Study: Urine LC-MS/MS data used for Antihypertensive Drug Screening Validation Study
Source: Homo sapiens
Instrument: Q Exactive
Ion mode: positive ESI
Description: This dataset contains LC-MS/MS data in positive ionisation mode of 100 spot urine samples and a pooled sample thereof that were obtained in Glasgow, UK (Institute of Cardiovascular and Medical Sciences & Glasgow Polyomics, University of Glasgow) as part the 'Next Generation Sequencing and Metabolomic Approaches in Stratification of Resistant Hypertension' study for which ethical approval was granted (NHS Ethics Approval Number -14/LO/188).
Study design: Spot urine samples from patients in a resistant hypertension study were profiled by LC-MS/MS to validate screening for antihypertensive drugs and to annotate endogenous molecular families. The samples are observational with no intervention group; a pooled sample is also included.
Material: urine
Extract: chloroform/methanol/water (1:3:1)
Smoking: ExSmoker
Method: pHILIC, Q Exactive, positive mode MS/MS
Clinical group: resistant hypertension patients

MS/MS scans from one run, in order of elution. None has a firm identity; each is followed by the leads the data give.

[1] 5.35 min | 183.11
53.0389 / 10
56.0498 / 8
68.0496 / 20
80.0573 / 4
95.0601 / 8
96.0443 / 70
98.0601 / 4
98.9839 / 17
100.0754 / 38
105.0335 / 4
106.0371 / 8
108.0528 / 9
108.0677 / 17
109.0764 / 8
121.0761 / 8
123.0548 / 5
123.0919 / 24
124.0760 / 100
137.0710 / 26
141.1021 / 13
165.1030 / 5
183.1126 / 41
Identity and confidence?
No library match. Formula: undetermined. Fragments with one fitting formula: 141.1021 C7H13N2O+, 137.0710 C7H9N2O+, 109.0764 C6H9N2+, 100.0754 C5H10NO+, 56.0498 C3H6N+.

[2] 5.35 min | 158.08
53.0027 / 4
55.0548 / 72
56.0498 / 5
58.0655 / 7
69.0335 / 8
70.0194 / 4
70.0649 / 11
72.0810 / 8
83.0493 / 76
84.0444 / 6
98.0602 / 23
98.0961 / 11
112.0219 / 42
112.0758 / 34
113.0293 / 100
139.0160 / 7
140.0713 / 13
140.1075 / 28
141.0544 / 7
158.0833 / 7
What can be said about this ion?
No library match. Formula: undetermined. Fragments with one fitting formula: 141.0544 C7H9O3+, 112.0758 C6H10NO+, 98.0961 C6H12N+, 98.0602 C5H8NO+, 84.0444 C4H6NO+, 83.0493 C5H7O+, 72.0810 C4H10N+, 70.0649 C4H8N+, 69.0335 C4H5O+, 58.0655 C3H8N+, 56.0498 C3H6N+.

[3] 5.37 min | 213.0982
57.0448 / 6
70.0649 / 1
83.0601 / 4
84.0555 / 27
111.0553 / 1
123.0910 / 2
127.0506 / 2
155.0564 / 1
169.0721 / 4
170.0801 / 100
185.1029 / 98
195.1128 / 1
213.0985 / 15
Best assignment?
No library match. Formula: undetermined. Fragments with one fitting formula: 84.0555 C3H6N3+, 57.0448 C2H5N2+.

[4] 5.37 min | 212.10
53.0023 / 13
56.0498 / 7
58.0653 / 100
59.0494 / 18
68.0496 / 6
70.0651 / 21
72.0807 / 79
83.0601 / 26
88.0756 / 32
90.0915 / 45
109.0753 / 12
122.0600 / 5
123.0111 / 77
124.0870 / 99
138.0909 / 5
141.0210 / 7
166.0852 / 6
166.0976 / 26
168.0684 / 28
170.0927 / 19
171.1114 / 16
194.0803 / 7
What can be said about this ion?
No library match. Formula: undetermined. Fragments with one fitting formula: 170.0927 C7H12N3O2+, 90.0915 C4H12NO+, 88.0756 C4H10NO+, 83.0601 C4H7N2+, 72.0807 C4H10N+, 70.0651 C4H8N+, 68.0496 C4H6N+, 59.0494 C3H7O+, 58.0653 C3H8N+, 56.0498 C3H6N+. Commonly read as 70.0651 (proline immonium), though other structures fit.

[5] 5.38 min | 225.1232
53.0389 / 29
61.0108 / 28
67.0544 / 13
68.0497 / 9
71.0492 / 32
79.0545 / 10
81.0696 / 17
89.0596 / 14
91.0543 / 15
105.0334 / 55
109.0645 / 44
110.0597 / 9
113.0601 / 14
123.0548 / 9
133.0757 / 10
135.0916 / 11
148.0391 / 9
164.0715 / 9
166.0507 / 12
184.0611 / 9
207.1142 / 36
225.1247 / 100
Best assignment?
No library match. Formula: undetermined. Fragments with one fitting formula: 135.0916 C8H11N2+, 133.0757 C8H9N2+, 113.0601 C6H9O2+, 110.0597 C6H8NO+, 109.0645 C7H9O+, 91.0543 C7H7+, 89.0596 C4H9O2+, 81.0696 C6H9+, 79.0545 C6H7+, 71.0492 C4H7O+, 68.0497 C4H6N+, 67.0544 C5H7+, 53.0389 C4H5+. Commonly read as 91.0543 (benzyl or tropylium), 89.0596 (polyethylene glycol unit), though other structures fit.

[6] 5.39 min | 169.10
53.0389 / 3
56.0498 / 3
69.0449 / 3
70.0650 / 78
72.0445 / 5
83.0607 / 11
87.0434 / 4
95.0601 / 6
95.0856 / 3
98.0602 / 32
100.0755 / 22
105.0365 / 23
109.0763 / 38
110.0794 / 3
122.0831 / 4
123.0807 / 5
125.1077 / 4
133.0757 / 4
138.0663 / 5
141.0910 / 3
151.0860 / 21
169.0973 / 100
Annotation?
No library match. Formula: undetermined.

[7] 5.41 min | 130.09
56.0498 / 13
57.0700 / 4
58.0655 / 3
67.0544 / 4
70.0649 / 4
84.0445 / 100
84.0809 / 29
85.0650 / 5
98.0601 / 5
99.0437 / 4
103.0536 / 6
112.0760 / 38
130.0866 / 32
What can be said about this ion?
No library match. Formula: undetermined.

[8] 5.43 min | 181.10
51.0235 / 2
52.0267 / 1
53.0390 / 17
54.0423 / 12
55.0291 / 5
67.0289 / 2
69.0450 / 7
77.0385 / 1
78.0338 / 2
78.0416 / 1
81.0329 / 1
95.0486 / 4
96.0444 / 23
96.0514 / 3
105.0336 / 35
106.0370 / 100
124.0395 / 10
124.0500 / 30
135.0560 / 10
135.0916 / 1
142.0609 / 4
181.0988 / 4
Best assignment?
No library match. Formula: undetermined. Fragments with one fitting formula: 53.0390 C4H5+.

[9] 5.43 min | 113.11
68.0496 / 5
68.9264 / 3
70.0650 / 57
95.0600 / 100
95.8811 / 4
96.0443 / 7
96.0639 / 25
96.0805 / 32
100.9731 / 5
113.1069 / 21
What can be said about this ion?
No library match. Formula: undetermined.

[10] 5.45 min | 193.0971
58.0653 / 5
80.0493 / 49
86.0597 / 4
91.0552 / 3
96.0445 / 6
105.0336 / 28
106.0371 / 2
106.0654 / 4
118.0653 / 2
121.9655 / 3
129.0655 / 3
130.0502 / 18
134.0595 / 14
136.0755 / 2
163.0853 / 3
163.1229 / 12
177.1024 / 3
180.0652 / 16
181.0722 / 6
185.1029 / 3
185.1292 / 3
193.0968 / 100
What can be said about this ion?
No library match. Formula: undetermined. Fragments with one fitting formula: 106.0654 C7H8N+, 96.0445 C5H6NO+, 86.0597 C4H8NO+, 80.0493 C5H6N+, 58.0653 C3H8N+.

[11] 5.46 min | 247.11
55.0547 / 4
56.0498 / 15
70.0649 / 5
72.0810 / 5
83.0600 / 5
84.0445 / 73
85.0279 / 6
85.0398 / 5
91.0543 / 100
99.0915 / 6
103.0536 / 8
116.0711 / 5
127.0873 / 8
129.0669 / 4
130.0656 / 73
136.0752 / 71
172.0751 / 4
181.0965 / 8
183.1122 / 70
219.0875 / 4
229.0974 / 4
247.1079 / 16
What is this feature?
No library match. Formula: undetermined. Fragments with one fitting formula: 130.0656 C9H8N+, 99.0915 C5H11N2+, 91.0543 C7H7+, 85.0398 C3H5N2O+, 84.0445 C4H6NO+, 72.0810 C4H10N+, 70.0649 C4H8N+, 56.0498 C3H6N+. Commonly read as 130.0656 (indole methylene), 91.0543 (benzyl or tropylium), 84.0445 (glutamate or glutamine fragment), though other structures fit.

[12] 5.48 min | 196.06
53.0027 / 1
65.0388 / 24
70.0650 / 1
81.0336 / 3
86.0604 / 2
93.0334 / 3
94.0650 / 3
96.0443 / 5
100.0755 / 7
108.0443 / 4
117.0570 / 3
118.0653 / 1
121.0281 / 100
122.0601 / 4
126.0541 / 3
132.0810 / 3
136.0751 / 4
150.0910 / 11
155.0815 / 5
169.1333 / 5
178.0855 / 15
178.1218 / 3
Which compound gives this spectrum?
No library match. Formula: undetermined. Fragments with one fitting formula: 121.0281 C7H5O2+, 65.0388 C5H5+.

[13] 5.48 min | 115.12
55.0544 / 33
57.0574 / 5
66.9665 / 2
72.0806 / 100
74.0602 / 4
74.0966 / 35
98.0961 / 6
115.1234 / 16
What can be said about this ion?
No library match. Formula: undetermined.

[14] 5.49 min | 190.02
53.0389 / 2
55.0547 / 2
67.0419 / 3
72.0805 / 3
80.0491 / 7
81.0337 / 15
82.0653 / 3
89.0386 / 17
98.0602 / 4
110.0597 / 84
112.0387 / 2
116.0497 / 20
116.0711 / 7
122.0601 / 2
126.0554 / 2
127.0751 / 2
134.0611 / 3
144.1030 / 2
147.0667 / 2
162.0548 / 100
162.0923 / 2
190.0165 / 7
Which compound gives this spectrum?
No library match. Formula: undetermined. Fragments with one fitting formula: 116.0497 C8H6N+.

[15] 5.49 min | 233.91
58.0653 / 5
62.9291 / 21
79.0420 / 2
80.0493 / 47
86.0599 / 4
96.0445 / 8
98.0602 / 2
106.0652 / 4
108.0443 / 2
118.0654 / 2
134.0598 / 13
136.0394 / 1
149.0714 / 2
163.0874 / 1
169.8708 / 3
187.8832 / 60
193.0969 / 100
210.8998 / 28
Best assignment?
Likely inorganic or metal-containing ion. This scan alone may not settle the call. Estimated probability 0.78.

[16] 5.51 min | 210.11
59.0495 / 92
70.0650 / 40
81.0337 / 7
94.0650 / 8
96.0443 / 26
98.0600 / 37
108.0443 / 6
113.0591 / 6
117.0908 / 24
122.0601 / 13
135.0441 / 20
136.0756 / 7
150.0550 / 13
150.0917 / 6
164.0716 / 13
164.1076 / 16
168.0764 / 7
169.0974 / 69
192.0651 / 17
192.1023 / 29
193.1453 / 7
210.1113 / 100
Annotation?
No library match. Formula: undetermined. Fragments with one fitting formula: 169.0974 C8H13N2O2+, 168.0764 C7H10N3O2+, 136.0756 C8H10NO+, 117.0908 C6H13O2+, 98.0600 C5H8NO+, 70.0650 C4H8N+, 59.0495 C3H7O+. Commonly read as 70.0650 (proline immonium), though other structures fit.

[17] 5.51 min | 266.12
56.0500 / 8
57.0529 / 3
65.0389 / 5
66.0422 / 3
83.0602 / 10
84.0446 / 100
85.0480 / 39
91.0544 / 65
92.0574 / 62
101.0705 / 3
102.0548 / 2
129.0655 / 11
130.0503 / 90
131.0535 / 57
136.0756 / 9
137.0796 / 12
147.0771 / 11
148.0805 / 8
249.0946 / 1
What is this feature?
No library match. Formula: undetermined. Fragments with one fitting formula: 136.0756 C8H10NO+, 91.0544 C7H7+, 84.0446 C4H6NO+. Commonly read as 91.0544 (benzyl or tropylium), 84.0446 (glutamate or glutamine fragment), though other structures fit.

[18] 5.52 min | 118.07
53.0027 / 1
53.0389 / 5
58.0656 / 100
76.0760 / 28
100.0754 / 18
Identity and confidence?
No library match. Formula: undetermined. Fragments with one fitting formula: 58.0656 C3H8N+.

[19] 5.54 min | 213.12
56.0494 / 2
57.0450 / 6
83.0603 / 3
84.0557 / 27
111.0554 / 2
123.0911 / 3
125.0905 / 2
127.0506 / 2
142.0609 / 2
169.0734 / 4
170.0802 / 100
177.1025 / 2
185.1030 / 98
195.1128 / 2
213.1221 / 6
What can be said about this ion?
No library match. Formula: undetermined. Fragments with one fitting formula: 57.0450 C2H5N2+.

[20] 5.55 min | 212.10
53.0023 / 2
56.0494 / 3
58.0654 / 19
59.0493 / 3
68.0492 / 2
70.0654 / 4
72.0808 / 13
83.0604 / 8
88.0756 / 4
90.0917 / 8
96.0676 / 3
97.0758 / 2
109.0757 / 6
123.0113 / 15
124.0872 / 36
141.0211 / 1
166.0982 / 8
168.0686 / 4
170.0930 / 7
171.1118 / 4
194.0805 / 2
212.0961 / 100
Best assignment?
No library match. Formula: undetermined. Fragments with one fitting formula: 97.0758 C5H9N2+, 90.0917 C4H12NO+, 88.0756 C4H10NO+, 83.0604 C4H7N2+, 72.0808 C4H10N+, 70.0654 C4H8N+, 68.0492 C4H6N+, 59.0493 C3H7O+, 58.0654 C3H8N+, 56.0494 C3H6N+.

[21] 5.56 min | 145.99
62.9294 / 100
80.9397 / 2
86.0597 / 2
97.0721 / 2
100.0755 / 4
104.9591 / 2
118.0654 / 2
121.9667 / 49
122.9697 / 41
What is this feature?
Likely inorganic or metal-containing ion. Estimated probability 0.80.

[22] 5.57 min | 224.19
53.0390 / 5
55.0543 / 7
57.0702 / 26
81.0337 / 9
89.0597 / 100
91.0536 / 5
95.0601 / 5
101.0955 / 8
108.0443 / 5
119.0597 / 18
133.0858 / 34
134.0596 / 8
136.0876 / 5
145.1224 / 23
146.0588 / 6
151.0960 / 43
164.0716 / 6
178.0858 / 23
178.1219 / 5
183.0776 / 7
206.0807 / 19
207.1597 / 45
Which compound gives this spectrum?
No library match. Formula: undetermined.
